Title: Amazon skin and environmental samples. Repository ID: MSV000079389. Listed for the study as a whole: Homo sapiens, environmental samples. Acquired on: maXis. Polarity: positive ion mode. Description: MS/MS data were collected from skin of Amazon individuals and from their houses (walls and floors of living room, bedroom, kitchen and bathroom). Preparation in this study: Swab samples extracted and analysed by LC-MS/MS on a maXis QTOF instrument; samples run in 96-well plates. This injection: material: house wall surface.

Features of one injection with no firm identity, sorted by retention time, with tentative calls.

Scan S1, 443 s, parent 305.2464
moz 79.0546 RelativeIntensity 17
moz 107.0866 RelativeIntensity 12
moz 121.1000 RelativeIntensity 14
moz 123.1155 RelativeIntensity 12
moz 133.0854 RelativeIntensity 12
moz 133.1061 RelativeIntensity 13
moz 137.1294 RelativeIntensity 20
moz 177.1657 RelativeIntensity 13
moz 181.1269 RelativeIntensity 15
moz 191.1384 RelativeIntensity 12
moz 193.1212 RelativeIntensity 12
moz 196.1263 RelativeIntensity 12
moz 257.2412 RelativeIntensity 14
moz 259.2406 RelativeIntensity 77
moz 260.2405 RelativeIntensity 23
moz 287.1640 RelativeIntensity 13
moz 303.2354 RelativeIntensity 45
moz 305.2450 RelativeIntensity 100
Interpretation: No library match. Formula: undetermined. Losses from the precursor: CH2O2 to 259.2406, CH4S to 257.2412. Low-mass fragments fit 79.0546 C6H7+.

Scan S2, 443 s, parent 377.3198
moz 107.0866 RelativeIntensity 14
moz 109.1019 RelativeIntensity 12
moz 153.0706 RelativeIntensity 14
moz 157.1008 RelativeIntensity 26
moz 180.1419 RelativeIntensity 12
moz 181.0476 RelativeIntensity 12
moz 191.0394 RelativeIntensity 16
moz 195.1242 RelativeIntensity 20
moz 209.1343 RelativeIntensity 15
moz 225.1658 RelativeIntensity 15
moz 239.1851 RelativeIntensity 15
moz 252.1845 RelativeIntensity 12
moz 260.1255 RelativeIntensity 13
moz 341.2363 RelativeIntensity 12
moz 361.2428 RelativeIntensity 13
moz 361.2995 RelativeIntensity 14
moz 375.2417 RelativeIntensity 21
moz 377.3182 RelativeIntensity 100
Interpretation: Best ion formula, uncertain: C28H41+. Much of the strong signal is not assigned to this ion.

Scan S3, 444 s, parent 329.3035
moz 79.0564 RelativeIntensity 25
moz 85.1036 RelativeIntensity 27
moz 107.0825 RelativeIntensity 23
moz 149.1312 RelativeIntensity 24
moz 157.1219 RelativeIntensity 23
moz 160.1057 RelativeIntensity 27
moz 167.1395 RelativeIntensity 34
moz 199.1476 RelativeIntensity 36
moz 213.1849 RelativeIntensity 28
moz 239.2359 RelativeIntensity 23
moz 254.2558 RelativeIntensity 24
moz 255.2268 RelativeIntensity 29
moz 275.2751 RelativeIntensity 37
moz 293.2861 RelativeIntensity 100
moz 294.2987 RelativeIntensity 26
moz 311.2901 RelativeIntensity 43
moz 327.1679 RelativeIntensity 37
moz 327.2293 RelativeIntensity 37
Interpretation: Best ion formula, uncertain: C20H41O3+. This scan alone may not settle the call. Much of the strong signal is not assigned to this ion.

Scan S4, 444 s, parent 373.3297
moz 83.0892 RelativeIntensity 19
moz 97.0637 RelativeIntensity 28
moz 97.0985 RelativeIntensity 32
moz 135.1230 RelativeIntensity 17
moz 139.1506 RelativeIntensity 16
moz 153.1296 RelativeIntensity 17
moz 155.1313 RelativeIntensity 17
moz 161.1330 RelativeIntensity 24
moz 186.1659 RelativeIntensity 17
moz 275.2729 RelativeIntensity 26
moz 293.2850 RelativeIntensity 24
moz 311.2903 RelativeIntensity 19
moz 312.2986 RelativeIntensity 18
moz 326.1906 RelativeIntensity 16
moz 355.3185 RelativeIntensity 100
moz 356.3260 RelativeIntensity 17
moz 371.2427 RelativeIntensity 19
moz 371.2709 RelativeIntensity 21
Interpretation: Best ion formula, uncertain: C22H45O4+. This scan alone may not settle the call. Much of the strong signal is not assigned to this ion.

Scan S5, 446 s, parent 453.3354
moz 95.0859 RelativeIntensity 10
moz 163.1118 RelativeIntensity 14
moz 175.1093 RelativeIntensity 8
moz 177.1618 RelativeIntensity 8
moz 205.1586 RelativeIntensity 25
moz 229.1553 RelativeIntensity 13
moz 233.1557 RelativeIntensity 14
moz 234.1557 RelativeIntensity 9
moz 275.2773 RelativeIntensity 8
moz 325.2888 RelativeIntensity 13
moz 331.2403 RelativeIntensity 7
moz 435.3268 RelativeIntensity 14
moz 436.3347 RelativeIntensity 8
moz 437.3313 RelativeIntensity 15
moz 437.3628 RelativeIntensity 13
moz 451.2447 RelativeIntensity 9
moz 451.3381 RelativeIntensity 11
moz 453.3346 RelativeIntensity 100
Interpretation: The ion is C30H45O3+. This scan alone may not settle the call.

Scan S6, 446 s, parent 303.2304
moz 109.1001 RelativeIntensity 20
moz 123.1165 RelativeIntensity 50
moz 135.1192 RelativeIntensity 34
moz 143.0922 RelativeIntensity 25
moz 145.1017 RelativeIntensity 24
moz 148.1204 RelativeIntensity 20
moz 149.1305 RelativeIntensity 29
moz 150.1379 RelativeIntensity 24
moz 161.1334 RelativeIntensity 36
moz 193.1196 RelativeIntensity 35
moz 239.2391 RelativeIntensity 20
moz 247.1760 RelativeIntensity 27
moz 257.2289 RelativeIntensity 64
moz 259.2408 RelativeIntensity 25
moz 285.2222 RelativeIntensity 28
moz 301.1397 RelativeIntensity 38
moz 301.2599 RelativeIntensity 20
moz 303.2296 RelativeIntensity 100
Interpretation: Best ion formula, uncertain: C20H31O2+. Much of the strong signal is not assigned to this ion.

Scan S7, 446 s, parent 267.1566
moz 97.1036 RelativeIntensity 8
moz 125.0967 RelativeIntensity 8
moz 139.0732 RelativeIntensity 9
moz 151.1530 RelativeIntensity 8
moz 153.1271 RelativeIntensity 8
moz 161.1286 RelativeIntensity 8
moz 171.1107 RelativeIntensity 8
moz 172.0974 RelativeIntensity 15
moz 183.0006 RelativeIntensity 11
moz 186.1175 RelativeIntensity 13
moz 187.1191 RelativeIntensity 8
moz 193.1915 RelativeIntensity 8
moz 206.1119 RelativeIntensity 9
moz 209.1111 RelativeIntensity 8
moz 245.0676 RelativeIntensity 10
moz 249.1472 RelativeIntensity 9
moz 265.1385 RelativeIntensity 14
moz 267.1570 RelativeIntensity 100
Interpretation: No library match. Formula: undetermined. Low-mass fragments fit 125.0967 C8H13O+.

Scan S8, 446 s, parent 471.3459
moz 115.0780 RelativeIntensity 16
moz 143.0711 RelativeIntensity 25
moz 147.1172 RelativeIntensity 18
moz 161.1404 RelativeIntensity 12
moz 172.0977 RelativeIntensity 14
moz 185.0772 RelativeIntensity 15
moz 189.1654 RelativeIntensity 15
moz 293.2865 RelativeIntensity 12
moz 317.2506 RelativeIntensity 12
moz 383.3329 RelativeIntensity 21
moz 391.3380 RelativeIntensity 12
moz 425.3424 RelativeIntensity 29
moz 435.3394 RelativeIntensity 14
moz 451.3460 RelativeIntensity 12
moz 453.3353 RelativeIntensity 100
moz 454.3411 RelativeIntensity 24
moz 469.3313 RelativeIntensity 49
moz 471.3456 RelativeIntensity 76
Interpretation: The ion is C30H47O4+.

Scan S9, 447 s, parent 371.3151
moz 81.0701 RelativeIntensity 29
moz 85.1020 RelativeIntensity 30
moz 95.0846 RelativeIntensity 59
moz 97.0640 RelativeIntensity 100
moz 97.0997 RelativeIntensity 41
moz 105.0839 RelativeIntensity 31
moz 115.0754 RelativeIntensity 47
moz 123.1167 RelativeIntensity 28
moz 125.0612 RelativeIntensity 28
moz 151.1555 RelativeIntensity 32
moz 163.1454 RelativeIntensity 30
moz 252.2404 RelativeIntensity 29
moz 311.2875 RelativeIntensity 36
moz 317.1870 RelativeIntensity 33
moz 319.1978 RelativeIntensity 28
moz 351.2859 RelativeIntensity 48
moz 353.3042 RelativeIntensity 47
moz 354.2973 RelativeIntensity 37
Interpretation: Best ion formula, uncertain: C22H43O4+. Much of the strong signal is not assigned to this ion.

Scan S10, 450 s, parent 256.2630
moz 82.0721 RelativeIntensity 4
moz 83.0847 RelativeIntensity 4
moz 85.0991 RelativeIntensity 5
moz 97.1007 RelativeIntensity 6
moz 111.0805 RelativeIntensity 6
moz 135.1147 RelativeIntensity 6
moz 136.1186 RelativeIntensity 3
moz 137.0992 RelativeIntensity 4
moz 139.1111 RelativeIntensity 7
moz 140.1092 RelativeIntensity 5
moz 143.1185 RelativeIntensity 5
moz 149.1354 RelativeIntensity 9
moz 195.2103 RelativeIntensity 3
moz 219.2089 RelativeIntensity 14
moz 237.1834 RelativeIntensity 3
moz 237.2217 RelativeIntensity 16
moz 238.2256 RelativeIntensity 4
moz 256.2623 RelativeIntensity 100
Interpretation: Best ion formula, uncertain: C16H34NO+. This scan alone may not settle the call.

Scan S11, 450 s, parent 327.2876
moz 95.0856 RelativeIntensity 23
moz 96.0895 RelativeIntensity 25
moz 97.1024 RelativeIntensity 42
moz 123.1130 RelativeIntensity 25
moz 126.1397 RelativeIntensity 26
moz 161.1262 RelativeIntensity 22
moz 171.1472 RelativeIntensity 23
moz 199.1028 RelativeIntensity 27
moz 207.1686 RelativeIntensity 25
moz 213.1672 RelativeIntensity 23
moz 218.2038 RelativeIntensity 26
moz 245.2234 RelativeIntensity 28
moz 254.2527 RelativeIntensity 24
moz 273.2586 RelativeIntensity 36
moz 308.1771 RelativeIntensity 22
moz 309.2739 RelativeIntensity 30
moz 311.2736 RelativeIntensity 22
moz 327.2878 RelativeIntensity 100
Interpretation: Best ion formula, uncertain: C20H39O3+. This scan alone may not settle the call. Much of the strong signal is not assigned to this ion.

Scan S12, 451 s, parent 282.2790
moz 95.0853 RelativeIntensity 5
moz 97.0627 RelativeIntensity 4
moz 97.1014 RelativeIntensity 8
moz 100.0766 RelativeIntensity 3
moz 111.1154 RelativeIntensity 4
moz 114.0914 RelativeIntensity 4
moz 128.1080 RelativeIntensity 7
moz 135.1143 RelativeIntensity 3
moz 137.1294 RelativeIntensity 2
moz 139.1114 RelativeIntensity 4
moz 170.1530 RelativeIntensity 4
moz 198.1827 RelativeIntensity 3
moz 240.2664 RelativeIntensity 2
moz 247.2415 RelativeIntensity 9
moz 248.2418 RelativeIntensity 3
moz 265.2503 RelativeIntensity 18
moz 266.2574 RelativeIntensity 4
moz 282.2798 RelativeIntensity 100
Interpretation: The ion is C18H36NO+.

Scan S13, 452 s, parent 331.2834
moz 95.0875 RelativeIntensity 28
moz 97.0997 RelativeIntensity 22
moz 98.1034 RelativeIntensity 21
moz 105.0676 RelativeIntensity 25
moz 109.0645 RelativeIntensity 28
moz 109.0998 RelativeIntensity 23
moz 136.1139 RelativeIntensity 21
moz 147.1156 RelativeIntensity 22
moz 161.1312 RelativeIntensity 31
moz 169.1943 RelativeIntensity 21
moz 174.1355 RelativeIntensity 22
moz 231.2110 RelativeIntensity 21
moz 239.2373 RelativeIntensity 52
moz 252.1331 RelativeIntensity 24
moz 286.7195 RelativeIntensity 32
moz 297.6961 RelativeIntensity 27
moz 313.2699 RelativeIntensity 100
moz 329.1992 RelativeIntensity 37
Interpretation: The ion is C19H39O4+. This scan alone may not settle the call. Much of the strong signal is not assigned to this ion.

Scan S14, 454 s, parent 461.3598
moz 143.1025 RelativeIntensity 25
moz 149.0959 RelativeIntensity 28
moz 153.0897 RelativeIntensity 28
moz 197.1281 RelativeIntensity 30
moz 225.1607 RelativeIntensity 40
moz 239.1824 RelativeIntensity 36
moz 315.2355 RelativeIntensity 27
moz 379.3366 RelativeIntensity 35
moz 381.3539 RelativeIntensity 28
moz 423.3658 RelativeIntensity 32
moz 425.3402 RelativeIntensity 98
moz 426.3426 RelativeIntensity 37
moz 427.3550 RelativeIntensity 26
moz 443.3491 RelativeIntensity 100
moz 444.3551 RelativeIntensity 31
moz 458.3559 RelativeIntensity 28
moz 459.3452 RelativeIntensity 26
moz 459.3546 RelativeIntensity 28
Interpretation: The ion is C29H49O4+. This scan alone may not settle the call. Much of the strong signal is not assigned to this ion.

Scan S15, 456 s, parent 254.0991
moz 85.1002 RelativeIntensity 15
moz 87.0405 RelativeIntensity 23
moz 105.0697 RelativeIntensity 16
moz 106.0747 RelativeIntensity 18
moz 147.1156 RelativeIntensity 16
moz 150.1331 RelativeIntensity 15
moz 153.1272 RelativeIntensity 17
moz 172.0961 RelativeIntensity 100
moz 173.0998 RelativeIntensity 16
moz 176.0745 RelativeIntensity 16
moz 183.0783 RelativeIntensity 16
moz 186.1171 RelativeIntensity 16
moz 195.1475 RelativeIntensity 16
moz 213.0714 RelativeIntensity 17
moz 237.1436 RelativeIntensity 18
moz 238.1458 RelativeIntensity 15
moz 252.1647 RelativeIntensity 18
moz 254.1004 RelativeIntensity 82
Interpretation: Best ion formula, uncertain: C10H17NNaO5+. This scan alone may not settle the call. Much of the strong signal is not assigned to this ion.

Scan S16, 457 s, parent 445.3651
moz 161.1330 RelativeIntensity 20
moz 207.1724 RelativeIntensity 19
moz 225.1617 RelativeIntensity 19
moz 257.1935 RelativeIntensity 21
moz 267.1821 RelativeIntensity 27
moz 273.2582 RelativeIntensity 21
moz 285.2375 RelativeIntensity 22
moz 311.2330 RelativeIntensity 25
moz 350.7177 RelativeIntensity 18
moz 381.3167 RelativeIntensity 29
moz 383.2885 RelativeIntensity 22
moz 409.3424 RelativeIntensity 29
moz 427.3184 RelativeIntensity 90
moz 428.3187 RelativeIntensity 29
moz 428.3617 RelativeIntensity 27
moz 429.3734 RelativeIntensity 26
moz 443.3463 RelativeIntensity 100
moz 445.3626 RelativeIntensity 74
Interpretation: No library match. Formula: undetermined. Losses from the precursor: 2 H2O to 409.3424. Low-mass fragments fit 161.1330 C12H17+.

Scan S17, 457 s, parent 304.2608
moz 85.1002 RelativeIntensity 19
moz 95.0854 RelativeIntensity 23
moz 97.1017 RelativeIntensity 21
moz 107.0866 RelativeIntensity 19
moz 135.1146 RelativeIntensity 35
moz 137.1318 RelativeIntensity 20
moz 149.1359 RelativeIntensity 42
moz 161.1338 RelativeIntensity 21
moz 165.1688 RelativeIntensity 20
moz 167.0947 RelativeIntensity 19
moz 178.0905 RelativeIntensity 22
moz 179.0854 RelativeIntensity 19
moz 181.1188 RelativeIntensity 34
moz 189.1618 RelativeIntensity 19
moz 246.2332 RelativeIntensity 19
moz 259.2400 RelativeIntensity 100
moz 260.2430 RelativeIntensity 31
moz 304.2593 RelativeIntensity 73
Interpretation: Best ion formula, uncertain: C18H35NNaO+. Another ion of the same compound would help confirm this.

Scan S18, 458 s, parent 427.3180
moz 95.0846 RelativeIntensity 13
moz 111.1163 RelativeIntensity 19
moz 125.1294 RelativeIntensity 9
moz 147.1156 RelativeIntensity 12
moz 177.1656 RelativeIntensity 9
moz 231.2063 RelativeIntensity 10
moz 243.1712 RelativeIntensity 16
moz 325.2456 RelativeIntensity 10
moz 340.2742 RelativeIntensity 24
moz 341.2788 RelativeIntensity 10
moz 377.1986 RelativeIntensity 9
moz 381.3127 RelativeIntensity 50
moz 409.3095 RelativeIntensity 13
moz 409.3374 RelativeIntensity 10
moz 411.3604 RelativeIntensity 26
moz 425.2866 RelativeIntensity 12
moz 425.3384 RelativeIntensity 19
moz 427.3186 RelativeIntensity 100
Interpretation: Best ion formula, uncertain: C28H43O3+. This scan alone may not settle the call.

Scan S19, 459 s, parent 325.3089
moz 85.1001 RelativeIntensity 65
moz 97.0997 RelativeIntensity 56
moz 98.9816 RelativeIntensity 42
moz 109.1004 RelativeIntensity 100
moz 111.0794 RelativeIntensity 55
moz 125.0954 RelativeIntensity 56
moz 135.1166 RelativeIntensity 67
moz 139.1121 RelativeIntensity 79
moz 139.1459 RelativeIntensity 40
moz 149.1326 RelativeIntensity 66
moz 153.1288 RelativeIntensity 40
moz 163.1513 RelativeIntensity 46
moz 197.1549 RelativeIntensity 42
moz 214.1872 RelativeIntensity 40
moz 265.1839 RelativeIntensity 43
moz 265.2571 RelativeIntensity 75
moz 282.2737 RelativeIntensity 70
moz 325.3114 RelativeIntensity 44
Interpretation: A weak lead: FA 18:1 ester of propanol, C21H40O2, [M+H]+.

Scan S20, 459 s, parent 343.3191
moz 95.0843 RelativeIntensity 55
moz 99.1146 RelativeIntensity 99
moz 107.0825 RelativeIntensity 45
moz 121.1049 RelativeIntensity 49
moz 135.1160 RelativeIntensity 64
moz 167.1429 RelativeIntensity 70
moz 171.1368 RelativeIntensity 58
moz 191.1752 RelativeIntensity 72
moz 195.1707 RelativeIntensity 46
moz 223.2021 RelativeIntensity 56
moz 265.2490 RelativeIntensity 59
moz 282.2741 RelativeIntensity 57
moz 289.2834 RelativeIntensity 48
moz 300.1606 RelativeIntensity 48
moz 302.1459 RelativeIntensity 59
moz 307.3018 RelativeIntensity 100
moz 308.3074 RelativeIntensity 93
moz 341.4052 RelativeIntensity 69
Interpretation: Best ion formula, uncertain: C21H43O3+. This scan alone may not settle the call. Much of the strong signal is not assigned to this ion.

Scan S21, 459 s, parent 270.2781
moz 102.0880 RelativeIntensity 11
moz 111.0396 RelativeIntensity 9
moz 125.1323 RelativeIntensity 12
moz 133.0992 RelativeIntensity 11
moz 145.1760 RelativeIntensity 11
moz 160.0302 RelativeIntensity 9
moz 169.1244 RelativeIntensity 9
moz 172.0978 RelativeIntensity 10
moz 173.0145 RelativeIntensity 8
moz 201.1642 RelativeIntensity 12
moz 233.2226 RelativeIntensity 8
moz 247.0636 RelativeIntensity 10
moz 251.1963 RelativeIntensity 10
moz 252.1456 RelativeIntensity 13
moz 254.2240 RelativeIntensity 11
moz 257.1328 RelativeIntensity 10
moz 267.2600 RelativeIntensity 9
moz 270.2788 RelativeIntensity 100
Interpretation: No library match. Formula: undetermined. Low-mass fragments fit 125.1323 C9H17+.

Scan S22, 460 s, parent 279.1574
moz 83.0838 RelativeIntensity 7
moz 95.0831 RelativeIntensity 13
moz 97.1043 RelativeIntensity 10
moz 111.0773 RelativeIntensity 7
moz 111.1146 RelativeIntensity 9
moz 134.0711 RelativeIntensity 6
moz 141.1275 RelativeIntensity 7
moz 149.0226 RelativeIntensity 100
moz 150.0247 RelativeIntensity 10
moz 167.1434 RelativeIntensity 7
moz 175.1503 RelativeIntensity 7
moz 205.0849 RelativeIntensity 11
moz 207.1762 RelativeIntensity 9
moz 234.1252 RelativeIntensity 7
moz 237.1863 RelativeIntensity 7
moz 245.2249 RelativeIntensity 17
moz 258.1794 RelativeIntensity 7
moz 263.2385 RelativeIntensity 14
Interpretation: Best ion formula, uncertain: C14H24NaO4+.

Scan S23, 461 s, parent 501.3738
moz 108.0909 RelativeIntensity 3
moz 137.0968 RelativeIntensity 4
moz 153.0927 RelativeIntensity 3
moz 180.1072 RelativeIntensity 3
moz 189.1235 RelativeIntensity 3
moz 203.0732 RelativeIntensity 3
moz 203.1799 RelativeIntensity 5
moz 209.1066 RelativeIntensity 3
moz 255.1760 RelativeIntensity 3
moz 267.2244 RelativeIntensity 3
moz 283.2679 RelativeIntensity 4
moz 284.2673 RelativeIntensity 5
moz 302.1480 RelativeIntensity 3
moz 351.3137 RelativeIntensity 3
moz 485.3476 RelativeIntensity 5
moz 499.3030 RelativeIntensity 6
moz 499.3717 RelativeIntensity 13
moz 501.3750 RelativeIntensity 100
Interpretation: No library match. Formula: undetermined. Low-mass fragments fit 137.0968 C9H13O+.

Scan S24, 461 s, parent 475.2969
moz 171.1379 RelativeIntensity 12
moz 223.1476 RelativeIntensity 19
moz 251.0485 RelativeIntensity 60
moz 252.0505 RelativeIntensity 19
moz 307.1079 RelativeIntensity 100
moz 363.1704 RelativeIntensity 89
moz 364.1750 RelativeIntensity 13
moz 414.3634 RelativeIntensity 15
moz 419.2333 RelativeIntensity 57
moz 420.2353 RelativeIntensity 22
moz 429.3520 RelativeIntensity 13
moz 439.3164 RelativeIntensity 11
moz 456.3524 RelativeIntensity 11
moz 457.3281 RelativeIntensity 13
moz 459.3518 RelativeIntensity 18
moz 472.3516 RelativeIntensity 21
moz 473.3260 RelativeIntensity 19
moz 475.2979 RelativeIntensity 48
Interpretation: Best ion formula, uncertain: C28H44O4P+.

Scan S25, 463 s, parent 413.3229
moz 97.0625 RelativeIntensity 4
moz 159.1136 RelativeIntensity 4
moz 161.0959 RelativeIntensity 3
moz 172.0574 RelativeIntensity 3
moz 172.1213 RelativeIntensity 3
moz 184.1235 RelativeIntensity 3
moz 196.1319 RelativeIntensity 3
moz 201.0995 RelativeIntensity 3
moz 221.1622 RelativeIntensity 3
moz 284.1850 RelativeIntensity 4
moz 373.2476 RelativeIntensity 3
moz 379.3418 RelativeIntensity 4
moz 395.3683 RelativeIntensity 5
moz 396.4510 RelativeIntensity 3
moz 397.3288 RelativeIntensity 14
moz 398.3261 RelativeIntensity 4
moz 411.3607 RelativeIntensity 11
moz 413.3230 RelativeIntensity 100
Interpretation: Best ion formula, uncertain: C22H46NaO5+. Another ion of the same compound would help confirm this.
